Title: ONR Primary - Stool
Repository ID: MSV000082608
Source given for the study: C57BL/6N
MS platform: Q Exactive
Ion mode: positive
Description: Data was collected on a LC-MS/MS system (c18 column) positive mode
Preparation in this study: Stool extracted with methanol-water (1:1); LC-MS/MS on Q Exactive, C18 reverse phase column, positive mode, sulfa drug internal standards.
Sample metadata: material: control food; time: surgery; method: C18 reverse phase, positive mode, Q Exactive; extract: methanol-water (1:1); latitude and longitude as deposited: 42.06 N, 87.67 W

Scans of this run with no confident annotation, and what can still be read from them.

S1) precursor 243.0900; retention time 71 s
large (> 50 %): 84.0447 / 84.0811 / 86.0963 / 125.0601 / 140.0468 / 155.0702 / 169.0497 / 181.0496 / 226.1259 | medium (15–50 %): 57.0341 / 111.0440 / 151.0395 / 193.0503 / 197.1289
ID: Low-mass fragments fit 125.0601 C7H9O2+, 111.0440 C6H7O2+, 86.0963 C5H12N+, 84.0811 C5H10N+, 84.0447 C4H6NO+, 57.0341 C3H5O+.

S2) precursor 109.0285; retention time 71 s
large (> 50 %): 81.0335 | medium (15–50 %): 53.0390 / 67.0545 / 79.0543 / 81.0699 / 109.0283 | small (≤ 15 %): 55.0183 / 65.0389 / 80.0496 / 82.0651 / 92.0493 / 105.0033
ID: Tentatively 5-Hydroxymethyl-2-furancarboxaldehyde, O=Cc1ccc(CO)o1 or a related isomer (C6H6O3, [M+H-H2O]+). Confidence 0.53.
Possible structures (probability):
  5-Hydroxymethyl-2-furancarboxaldehyde, O=Cc1ccc(CO)o1 as [M+H-H2O]+: 0.26
  1,4-benzoquinone, O=C1C=CC(=O)C=C1 as [M+H]+: 0.04
  not listed: 0.70
Fragment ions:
  m/z 109.0283 C6H5O2+ (precursor)
  m/z 81.0335 C5H5O+ (CO lost)
  m/z 65.0389 C5H5+ (CO2 lost)
  m/z 55.0183 C3H3O+ (C3H2O lost)
  m/z 53.0390 C4H5+ (C2O2 lost)

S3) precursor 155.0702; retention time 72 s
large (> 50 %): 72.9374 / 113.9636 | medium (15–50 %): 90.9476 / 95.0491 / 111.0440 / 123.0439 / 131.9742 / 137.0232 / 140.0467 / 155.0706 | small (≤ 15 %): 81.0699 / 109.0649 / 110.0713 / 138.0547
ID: The ion is C8H11O3+. May be an in-source fragment. Some main peaks are unassigned, so the spectrum may be mixed.

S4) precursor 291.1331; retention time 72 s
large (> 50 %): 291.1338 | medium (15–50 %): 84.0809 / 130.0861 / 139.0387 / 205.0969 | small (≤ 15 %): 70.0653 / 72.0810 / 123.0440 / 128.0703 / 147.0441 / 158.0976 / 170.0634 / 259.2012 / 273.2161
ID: Ion formula probably C15H19N2O4+. A better scan would help confirm this. Confidence 0.69.
Fragment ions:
  m/z 291.1338 C15H19N2O4+ (precursor)
  m/z 205.0969 C11H13N2O2+ (C4H6O2 lost)
  m/z 147.0441 C9H7O2+
  m/z 139.0387 C7H7O3+
  m/z 130.0861 C6H12NO2+
  m/z 128.0703 C6H10NO2+
  m/z 123.0440 C7H7O2+
  m/z 84.0809 C5H10N+
  m/z 72.0810 C4H10N+
  m/z 70.0653 C4H8N+

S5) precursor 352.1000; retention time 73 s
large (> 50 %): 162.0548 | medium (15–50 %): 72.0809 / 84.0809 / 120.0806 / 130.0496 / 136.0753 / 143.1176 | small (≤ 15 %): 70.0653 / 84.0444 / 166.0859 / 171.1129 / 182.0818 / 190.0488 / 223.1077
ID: Low-mass fragments fit 171.1129 C8H15N2O2+, 143.1176 C7H15N2O+, 130.0496 C5H8NO3+, 120.0806 C8H10N+, 84.0809 C5H10N+, 84.0444 C4H6NO+, 72.0809 C4H10N+, 70.0653 C4H8N+.

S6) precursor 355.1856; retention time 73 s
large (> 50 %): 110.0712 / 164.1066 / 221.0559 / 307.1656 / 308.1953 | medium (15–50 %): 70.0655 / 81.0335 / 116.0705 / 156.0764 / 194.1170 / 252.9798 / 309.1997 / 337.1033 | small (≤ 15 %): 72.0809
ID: Ion formula probably C17H27N2O6+. Another ion of the same compound would help confirm this.

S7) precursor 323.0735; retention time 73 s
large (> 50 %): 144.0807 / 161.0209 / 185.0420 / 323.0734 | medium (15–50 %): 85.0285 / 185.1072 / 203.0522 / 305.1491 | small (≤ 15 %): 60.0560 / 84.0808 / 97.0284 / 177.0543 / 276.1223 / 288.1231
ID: Mass differences fit C6H10O5 to 161.0209. Low-mass fragments fit 144.0807 C10H10N+, 97.0284 C5H5O2+, 85.0285 C4H5O2+, 84.0808 C5H10N+.

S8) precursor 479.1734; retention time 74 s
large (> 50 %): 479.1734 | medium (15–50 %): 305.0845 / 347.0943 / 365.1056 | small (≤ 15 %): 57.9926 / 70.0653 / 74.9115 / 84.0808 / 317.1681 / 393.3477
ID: Low-mass fragments fit 84.0808 C5H10N+, 70.0653 C4H8N+.

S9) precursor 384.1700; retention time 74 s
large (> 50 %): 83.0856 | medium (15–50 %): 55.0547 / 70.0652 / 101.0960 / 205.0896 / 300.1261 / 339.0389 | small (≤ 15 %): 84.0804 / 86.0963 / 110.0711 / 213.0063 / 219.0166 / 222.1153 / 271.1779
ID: Ion C15H30NO8S+, likely [M+H]+ of C15H29NO8S; structure open. Confidence 0.88.
Possible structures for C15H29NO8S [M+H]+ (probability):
  NC(CSCCCCCCOC1OC(CO)C(O)C(O)C1O)C(=O)O (in silico): 0.18
  not listed: 0.82
Fragment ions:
  m/z 300.1261 C14H22NO4S+ (CH8O4 lost)
  m/z 222.1153 C9H20NO3S+
  m/z 219.0166 C4H11O8S+
  m/z 213.0063 C5H9O7S+
  m/z 205.0896 C9H17O3S+
  m/z 101.0960 C6H13O+
  m/z 86.0963 C5H12N+
  m/z 84.0804 C5H10N+
  m/z 83.0856 C6H11+
  m/z 70.0652 C4H8N+
  m/z 55.0547 C4H7+

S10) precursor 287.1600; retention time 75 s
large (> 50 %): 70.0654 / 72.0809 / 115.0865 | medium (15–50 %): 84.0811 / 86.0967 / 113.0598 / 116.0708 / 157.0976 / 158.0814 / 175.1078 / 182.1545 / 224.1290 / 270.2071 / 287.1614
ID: Ion C13H23N2O5+, likely [M+H]+ of C13H22N2O5; structure open. Likely class: Carboxylic acids and derivatives. Confidence 0.77.
Possible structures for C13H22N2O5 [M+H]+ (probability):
  CC(=O)NC(CCCNC(=O)C=C(C)CCO)C(=O)O (in silico): 0.10
  not listed: 0.90
Fragment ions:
  m/z 287.1614 C13H23N2O5+ (precursor)
  m/z 224.1290 C12H18NO3+ (CH5NO2 lost)
  m/z 182.1545 C11H20NO+
  m/z 175.1078 C7H15N2O3+
  m/z 158.0814 C7H12NO3+
  m/z 157.0976 C7H13N2O2+
  m/z 116.0708 C5H10NO2+
  m/z 115.0865 C5H11N2O+
  m/z 113.0598 C6H9O2+
  m/z 86.0967 C5H12N+
  m/z 84.0811 C5H10N+
  m/z 72.0809 C4H10N+
  m/z 70.0654 C4H8N+

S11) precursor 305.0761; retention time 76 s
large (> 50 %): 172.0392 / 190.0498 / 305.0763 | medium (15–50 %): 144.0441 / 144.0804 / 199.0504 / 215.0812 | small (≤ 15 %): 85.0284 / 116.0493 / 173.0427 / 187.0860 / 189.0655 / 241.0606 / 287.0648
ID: Tentatively 2-(2-oxo-1,2-dihydroquinoline-4-carboxamido)succinic acid, O=C(O)CC(NC(=O)c1cc(O)nc2ccccc12)C(=O)O or a related isomer (C14H12N2O6, [M+H]+). Likely class: Carboxylic acids and derivatives. Confidence 0.50.
Possible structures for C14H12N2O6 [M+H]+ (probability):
  2-(2-oxo-1,2-dihydroquinoline-4-carboxamido)succinic acid, O=C(O)CC(NC(=O)c1cc(O)nc2ccccc12)C(=O)O: 0.30
  not listed: 0.70
Fragment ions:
  m/z 305.0763 C14H13N2O6+ (precursor)
  m/z 241.0606 C13H9N2O3+ (CH2O2 + H2O lost)
  m/z 215.0812 C12H11N2O2+ (C2H2O4 lost)
  m/z 199.0504 C11H7N2O2+
  m/z 190.0498 C10H8NO3+
  m/z 189.0655 C10H9N2O2+
  m/z 187.0860 C11H11N2O+
  m/z 172.0392 C10H6NO2+
  m/z 144.0804 C10H10N+
  m/z 144.0441 C9H6NO+
  m/z 116.0493 C8H6N+

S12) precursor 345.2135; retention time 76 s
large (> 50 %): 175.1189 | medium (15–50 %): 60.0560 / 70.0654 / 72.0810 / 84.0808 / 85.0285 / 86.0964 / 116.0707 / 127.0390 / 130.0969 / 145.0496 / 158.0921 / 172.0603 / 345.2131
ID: Ion formula probably C15H29N4O5+. Confidence 0.66.
Possible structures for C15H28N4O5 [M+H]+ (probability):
  N=C(N)NCCCC(NC(=O)CCCCCCCC(=O)O)C(=O)O (in silico): 0.14
  not listed: 0.86
Fragment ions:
  m/z 345.2131 C15H29N4O5+ (precursor)
  m/z 175.1189 C6H15N4O2+
  m/z 172.0603 C7H10NO4+
  m/z 158.0921 C6H12N3O2+
  m/z 145.0496 C6H9O4+
  m/z 130.0969 C5H12N3O+
  m/z 127.0390 C6H7O3+
  m/z 116.0707 C5H10NO2+
  m/z 86.0964 C5H12N+
  m/z 85.0285 C4H5O2+
  m/z 84.0808 C5H10N+
  m/z 72.0810 C4H10N+
  m/z 70.0654 C4H8N+

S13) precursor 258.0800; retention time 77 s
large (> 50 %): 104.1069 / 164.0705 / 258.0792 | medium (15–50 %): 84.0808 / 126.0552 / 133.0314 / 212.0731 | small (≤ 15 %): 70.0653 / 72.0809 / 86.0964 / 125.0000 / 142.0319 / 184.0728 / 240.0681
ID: Ion C11H16NO4S+, likely [M+H]+ of C11H15NO4S; structure open. Likely class: Carboxylic acids and derivatives. Confidence 0.96.
Possible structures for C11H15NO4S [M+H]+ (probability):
  CSCCC(C(=O)O)n1c(C)cc(O)cc1=O: 0.28
  CSCCC(C(=O)O)n1ccc(=O)c(O)c1C: 0.08
  not listed: 0.64
Fragment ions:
  m/z 258.0792 C11H16NO4S+ (precursor)
  m/z 212.0731 C10H14NO2S+ (CH2O2 lost)
  m/z 184.0728 C9H12O4+•
  m/z 164.0705 C9H10NO2+ (C2H6O2S lost)
  m/z 142.0319 C6H8NOS+
  m/z 133.0314 C5H9O2S+
  m/z 126.0552 C6H8NO2+
  m/z 86.0964 C5H12N+
  m/z 84.0808 C5H10N+
  m/z 72.0809 C4H10N+

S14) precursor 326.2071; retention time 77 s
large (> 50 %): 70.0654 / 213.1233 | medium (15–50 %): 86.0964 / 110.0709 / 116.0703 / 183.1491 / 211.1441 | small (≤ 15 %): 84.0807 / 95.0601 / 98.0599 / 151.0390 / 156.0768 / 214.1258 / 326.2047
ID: Tentatively Ile-Pro-Pro, CCC(C)C(N)C(=O)N1CCCC1C(=O)N1CCCC1C(=O)O or a related isomer (C16H27N3O4, [M+H]+). Likely class: Polypeptides. Confidence 0.56.
Possible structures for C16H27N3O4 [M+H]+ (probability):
  Ile-Pro-Pro, CCC(C)C(N)C(=O)N1CCCC1C(=O)N1CCCC1C(=O)O: 0.56
  Leu-Pro-Pro, CC(C)CC(N)C(=O)N1CCCC1C(=O)N1CCCC1C(=O)O: 0.13
  not listed: 0.31
Fragment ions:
  m/z 326.2047 C16H28N3O4+ (precursor)
  m/z 213.1233 C10H17N2O3+
  m/z 211.1441 C11H19N2O2+
  m/z 183.1491 C10H19N2O+
  m/z 156.0768 C6H10N3O2+
  m/z 151.0390 C8H7O3+
  m/z 116.0703 C5H10NO2+
  m/z 110.0709 C5H8N3+
  m/z 98.0599 C5H8NO+
  m/z 95.0601 C5H7N2+
  m/z 86.0964 C5H12N+
  m/z 84.0807 C5H10N+
  m/z 70.0654 C4H8N+

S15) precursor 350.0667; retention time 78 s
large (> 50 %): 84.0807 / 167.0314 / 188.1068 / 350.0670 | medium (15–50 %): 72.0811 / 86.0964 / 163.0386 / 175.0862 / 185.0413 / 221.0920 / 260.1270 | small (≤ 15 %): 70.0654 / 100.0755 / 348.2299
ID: Tentative formulas, best first: C14H17NNaO6S+ (75% of fragment height). Low-mass fragments fit 100.0755 C5H10NO+, 86.0964 C5H12N+, 84.0807 C5H10N+, 72.0811 C4H10N+, 70.0654 C4H8N+.
